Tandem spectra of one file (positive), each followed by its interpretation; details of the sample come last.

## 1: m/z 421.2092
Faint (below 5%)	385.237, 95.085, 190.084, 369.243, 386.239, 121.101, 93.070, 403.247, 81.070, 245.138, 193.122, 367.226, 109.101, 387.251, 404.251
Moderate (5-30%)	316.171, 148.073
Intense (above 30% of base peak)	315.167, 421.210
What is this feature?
C23H30N2NaO4+; most likely C23H30N2O4 as [M+Na]+. No structure assigned. (p = 0.75). Observed at 4.6 min.
Peak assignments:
  421.210 = precursor
  315.167 = C16H24N2NaO3+
  148.073 = C7H11NNaO+

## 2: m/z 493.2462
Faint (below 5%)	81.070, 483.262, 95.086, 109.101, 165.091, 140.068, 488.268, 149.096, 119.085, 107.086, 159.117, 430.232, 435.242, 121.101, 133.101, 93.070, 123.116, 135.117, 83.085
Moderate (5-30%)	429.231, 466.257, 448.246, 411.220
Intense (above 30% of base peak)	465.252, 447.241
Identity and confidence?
Mass differences fit CO to 465.252, CH2O2 to 447.241, CH2O2 + H2O to 429.231. Formula candidates: C23H41O9S+, score 0.26; C26H38ClN2O5+, score 0.10. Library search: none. Observed at 4.6 min.

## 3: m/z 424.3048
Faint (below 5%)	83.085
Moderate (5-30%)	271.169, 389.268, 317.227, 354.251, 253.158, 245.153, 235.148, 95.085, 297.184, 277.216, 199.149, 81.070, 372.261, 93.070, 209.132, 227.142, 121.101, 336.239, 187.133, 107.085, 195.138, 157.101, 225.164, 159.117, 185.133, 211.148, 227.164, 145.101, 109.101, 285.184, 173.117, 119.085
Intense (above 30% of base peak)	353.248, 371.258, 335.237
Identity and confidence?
[M+NH4]+ of C24H38O5; best candidate, uncertain: 7-Ketodeoxycholic acid, CC(CCC(=O)O)C1CCC2C3C(=O)CC4CC(O)CCC4(C)C3CC(O)C12C. Likely class: Steroids and steroid derivatives. (p = 0.65). Observed at 4.6 min.
Peak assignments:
  389.268 = C24H37O4+ (H2O + NH3 lost)
  371.258 = C24H35O3+ (2 H2O + NH3 lost)
  353.248 = C24H33O2+ (H9NO3 lost)
  335.237 = C24H31O+ (H11NO4 lost)
  277.216 = C18H29O2+
  227.164 = C13H23O3+
  227.142 = C16H19O+
  225.164 = C17H21+
  211.148 = C16H19+
  209.132 = C16H17+
  199.149 = C15H19+
  195.138 = C12H19O2+
  187.133 = C10H19O3+
  185.133 = C14H17+
  173.117 = C9H17O3+
  159.117 = C12H15+
  157.101 = C12H13+
  145.101 = C11H13+
  121.101 = C9H13+
  119.085 = C9H11+
  109.101 = C8H13+
  107.085 = C8H11+
  95.085 = C7H11+
  93.070 = C7H9+
  83.085 = C6H11+
  81.070 = C6H9+
Ranked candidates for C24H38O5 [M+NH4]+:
  7-Ketodeoxycholic acid, CC(CCC(=O)O)C1CCC2C3C(=O)CC4CC(O)CCC4(C)C3CC(O)C12C: 0.65
  none of these: 0.35

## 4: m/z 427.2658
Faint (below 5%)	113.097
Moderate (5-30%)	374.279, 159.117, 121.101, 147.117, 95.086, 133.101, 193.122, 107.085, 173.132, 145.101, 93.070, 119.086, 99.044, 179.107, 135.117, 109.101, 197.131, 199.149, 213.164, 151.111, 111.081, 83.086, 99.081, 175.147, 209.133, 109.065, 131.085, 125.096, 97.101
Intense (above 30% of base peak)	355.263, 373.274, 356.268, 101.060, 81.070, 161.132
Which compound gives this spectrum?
Low-mass fragments fit 173.132 C13H17+, 161.132 C12H17+, 159.117 C12H15+, 151.111 C10H15O+, 147.117 C11H15+, 145.101 C11H13+, 135.117 C10H15+, 133.101 C10H13+, 131.085 C10H11+, 125.096 C8H13O+, 121.101 C9H13+, 119.086 C9H11+, 111.081 C7H11O+, 109.101 C8H13+, 109.065 C7H9O+, 107.085 C8H11+, 101.060 C5H9O2+, 99.081 C6H11O+, 99.044 C5H7O2+, 97.101 C7H13+, 95.086 C7H11+, 93.070 C7H9+, 83.086 C6H11+, 81.070 C6H9+. Formula: undetermined. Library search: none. Observed at 4.6 min.

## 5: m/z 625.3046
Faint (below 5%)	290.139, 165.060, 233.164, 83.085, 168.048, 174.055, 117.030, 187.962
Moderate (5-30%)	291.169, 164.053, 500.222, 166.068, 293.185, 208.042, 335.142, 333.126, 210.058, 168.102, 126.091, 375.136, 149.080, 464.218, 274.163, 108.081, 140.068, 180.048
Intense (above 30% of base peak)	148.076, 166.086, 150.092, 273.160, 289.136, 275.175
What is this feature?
C33H45N4O6S+; most likely C33H44N4O6S as [M+H]+. No structure assigned. Likely class: Tetrapyrroles and derivatives. (p = 0.76). Observed at 4.6 min.
Peak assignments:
  500.222 = C26H34N3O5S+
  464.218 = C26H30N3O5+
  333.126 = C17H21N2O3S+
  291.169 = C16H23N2O3+
  289.136 = C16H21N2OS+
  275.175 = C16H23N2O2+
  273.160 = C16H21N2O2+
  233.164 = C14H21N2O+
  210.058 = C10H12NO2S+
  208.042 = C10H10NO2S+
  180.048 = C9H10NOS+
  174.055 = C10H8NO2+
  168.102 = C9H14NO2+
  168.048 = C8H10NOS+
  166.086 = C9H12NO2+
  166.068 = C9H12NS+
  164.053 = C9H10NS+
  150.092 = C9H12NO+
  148.076 = C9H10NO+
  126.091 = C7H12NO+
  108.081 = C7H10N+
  83.085 = C6H11+

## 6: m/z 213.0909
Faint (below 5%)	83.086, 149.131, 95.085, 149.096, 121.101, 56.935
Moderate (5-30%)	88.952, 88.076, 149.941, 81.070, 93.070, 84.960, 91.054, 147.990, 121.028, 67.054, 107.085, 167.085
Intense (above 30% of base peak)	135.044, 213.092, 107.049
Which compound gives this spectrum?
C14H13O2+; most likely C14H12O2 as [M+H]+. No structure assigned. (p = 0.90). Observed at 4.7 min.
Peak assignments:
  213.092 = precursor
  167.085 = C13H11+ (CH2O2 lost)
  135.044 = C8H7O2+ (C6H6 lost)
  121.028 = C7H5O2+ (C7H8 lost)
  107.049 = C7H7O+
  93.070 = C7H9+
  91.054 = C7H7+
  81.070 = C6H9+
  67.054 = C5H7+
Ranked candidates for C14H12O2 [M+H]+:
  Pinosylvin, Oc1cc(O)cc(C=Cc2ccccc2)c1: 0.11
  4-[(E)-2-phenylethenyl]benzene-1,2-diol, Oc1ccc(C=Cc2ccccc2)cc1O: 0.05
  2-phenyl-2,3-dihydro-1-benzofuran-5-ol, Oc1ccc2c(c1)CC(c1ccccc1)O2: 0.04
  none of these: 0.80

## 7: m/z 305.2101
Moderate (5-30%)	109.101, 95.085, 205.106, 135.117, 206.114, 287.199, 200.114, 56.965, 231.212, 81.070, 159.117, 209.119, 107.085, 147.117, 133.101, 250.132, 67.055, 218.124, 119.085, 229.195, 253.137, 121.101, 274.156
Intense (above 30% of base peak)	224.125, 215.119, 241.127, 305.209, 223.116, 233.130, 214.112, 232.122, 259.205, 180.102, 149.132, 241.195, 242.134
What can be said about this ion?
Mass differences fit H2O to 287.199, CH2O2 to 259.205, CH2O2 + H2O to 241.195. Low-mass fragments fit 159.117 C12H15+, 149.132 C11H17+, 147.117 C11H15+, 135.117 C10H15+, 133.101 C10H13+, 121.101 C9H13+, 109.101 C8H13+, 107.085 C8H11+, 95.085 C7H11+, 81.070 C6H9+, 67.055 C5H7+. Formula: undetermined. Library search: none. Observed at 4.7 min.

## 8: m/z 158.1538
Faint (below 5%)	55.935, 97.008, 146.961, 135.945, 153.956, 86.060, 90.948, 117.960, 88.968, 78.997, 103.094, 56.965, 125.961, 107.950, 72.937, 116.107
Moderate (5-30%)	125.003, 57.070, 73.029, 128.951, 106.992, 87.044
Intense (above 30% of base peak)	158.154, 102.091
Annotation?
C9H20NO+; most likely C9H19NO as [M+H]+. No structure assigned. (p = 0.88). Observed at 4.8 min.
Peak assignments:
  158.154 = precursor
  102.091 = C5H12NO+ (C4H8 lost)
  86.060 = C4H8NO+ (C5H12 lost)
  57.070 = C4H9+
Ranked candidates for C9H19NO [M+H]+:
  3-methyl-N-(2-methylpropyl)butanamide, CC(C)CNC(=O)CC(C)C: 0.06
  N-(2-methylpropyl)pentanamide, CCCCC(=O)NCC(C)C: 0.06
  N,N-dibutylformamide, CCCCN(C=O)CCCC: 0.05
  none of these: 0.83

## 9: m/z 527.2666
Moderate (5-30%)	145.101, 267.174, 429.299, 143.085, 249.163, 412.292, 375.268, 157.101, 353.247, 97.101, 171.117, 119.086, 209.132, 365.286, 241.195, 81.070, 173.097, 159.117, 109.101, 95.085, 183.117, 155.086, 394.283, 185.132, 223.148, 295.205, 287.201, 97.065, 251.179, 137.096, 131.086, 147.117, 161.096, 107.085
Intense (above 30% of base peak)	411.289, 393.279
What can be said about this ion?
C27H43O8S+; most likely C27H42O8S as [M+H]+. No structure assigned. Likely class: Steroids and steroid derivatives. (p = 0.76). Observed at 4.8 min.
Peak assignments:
  429.299 = C27H41O4+ (H2O4S lost)
  365.286 = C23H41OS+
  353.247 = C24H33O2+
  287.201 = C19H27O2+
  267.174 = C19H23O+
  251.179 = C19H23+
  249.163 = C19H21+
  241.195 = C18H25+
  223.148 = C17H19+
  209.132 = C16H17+
  185.132 = C14H17+
  183.117 = C14H15+
  173.097 = C12H13O+
  171.117 = C13H15+
  161.096 = C11H13O+
  159.117 = C12H15+
  157.101 = C12H13+
  155.086 = C12H11+
  147.117 = C11H15+
  145.101 = C11H13+
  143.085 = C11H11+
  137.096 = C9H13O+
  131.086 = C10H11+
  119.086 = C9H11+
  109.101 = C8H13+
  107.085 = C8H11+
  97.101 = C7H13+
  97.065 = C6H9O+
  95.085 = C7H11+
  81.070 = C6H9+

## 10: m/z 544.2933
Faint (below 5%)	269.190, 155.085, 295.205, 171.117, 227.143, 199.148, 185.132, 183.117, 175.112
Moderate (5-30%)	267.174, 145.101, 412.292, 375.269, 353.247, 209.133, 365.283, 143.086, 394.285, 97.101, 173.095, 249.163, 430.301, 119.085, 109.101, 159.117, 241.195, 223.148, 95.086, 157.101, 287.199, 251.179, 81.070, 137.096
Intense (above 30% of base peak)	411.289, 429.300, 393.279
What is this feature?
C27H46NO8S+; most likely C27H42O8S as [M+NH4]+. No structure assigned. Observed at 4.8 min.

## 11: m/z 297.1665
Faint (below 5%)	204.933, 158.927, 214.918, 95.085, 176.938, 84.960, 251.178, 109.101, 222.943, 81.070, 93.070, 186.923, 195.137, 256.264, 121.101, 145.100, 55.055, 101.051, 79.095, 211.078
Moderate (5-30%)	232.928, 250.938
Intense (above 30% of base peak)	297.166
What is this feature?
Composition C14H26NaO5+; not identified further. Another ion of the same compound would help confirm this. Observed at 4.8 min.

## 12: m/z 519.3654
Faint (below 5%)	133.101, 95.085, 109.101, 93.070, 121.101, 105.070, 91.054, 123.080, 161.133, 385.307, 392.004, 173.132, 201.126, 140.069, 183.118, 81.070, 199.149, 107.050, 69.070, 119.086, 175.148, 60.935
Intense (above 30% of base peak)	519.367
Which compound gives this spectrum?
Tentative composition C29H52NaO6+. A better scan would help confirm this. (p = 0.69). Observed at 4.8 min.
Peak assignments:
  519.367 = precursor
  385.307 = C24H42NaO2+
  201.126 = C14H17O+
  183.118 = C14H15+
  175.148 = C13H19+
  173.132 = C13H17+
  161.133 = C12H17+
  133.101 = C10H13+
  123.080 = C8H11O+
  121.101 = C9H13+
  119.086 = C9H11+
  109.101 = C8H13+
  107.050 = C7H7O+
  105.070 = C8H9+
  95.085 = C7H11+
  93.070 = C7H9+
  91.054 = C7H7+
  81.070 = C6H9+
  69.070 = C5H9+

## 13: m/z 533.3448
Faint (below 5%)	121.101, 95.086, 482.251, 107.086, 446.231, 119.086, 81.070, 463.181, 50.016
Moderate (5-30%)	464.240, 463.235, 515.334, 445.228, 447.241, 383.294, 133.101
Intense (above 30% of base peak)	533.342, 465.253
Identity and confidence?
Tentative composition C29H50NaO7+. A better scan would help confirm this. Observed at 4.8 min.

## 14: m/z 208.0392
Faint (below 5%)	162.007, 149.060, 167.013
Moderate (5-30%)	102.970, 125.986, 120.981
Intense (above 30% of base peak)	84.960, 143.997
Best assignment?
Reads as calcium adduct ion (CaC7H10N3O2+). (p = 0.80). Observed at 4.8 min.

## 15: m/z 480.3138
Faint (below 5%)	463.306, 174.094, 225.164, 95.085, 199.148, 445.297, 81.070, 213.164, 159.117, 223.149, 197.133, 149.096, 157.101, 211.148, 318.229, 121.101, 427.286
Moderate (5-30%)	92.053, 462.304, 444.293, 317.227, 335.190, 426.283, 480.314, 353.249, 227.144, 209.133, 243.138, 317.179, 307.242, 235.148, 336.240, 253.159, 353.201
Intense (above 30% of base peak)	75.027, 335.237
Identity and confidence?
Tentatively CSCCNC(=O)CCC(C)C1CCC2C3C(=O)CC4CC(O)CCC4(C)C3CC(O)C12C or a related isomer (C27H45NO4S, [M+H]+). Likely class: Steroids and steroid derivatives. (p = 0.52). Observed at 4.8 min.
Peak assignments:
  480.314 = precursor
  462.304 = C27H44NO3S+ (H2O lost)
  444.293 = C27H42NO2S+ (2 H2O lost)
  426.283 = C27H40NOS+ (3 H2O lost)
  335.237 = C24H31O+
  317.227 = C24H29+
  253.159 = C18H21O+
  243.138 = C16H19O2+
  235.148 = C18H19+
  227.144 = C16H19O+
  225.164 = C17H21+
  209.133 = C16H17+
  199.148 = C15H19+
  174.094 = C8H16NOS+
  95.085 = C7H11+
  92.053 = C3H10NS+
  75.027 = C3H7S+
Ranked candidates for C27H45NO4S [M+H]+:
  CSCCNC(=O)CCC(C)C1CCC2C3C(=O)CC4CC(O)CCC4(C)C3CC(O)C12C: 0.32
  none of these: 0.68

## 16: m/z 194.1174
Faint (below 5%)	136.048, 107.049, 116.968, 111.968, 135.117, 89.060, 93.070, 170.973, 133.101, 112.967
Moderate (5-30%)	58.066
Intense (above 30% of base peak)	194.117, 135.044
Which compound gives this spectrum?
[M]+ of C11H16NO2; best candidate, uncertain: (4-carboxyphenyl)methyl-trimethylazanium, C[N+](C)(C)Cc1ccc(C(=O)O)cc1. (p = 0.58). Observed at 4.9 min.
Peak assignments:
  194.117 = precursor
  135.044 = C8H7O2+ (C3H9N lost)
  107.049 = C7H7O+ (C4H9NO lost)
  58.066 = C3H8N+
Ranked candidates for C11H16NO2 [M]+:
  (4-carboxyphenyl)methyl-trimethylazanium, C[N+](C)(C)Cc1ccc(C(=O)O)cc1: 0.58
  (3-carboxyphenyl)methyl-trimethylazanium, C[N+](C)(C)Cc1cccc(C(=O)O)c1: 0.06
  none of these: 0.36

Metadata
Organism: Mus musculus
Mass spectrometer: Q Exactive
Preparation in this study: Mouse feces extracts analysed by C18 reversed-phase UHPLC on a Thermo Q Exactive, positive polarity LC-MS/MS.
Medium: low-fat diet
Genotype: wild type
Material: feces
Title: SEED - Fpr1
Repository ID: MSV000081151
